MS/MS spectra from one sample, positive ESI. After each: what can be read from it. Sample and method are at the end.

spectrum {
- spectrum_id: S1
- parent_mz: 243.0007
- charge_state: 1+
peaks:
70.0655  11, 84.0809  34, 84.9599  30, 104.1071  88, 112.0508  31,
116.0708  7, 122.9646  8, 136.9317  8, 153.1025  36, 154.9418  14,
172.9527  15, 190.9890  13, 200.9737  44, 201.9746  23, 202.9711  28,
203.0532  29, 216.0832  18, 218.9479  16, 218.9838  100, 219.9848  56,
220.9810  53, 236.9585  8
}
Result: Reads as inorganic or metal-containing ion. tR 0.2 min.

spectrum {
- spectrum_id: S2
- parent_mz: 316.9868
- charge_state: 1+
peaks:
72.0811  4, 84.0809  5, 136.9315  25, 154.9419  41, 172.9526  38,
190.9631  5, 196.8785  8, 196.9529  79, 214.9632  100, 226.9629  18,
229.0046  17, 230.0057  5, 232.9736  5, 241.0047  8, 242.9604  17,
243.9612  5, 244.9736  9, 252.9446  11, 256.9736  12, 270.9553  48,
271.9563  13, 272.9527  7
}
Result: Reads as inorganic or metal-containing ion. tR 0.2 min.

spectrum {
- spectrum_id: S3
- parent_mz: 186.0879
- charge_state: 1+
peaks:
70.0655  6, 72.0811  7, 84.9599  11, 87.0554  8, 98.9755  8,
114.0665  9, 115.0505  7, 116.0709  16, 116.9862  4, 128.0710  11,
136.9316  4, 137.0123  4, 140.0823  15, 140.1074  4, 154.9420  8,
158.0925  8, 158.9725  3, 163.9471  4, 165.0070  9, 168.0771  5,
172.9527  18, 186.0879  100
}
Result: Composition C7H12N3O3+; not identified further. This scan alone may not settle the call. tR 0.3 min.

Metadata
Source: Homo sapiens
Mass spectrometer: Q Exactive
Study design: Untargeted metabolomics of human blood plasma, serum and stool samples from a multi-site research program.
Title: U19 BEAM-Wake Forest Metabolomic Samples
Tags: Serum, Plasma, Fecal
MassIVE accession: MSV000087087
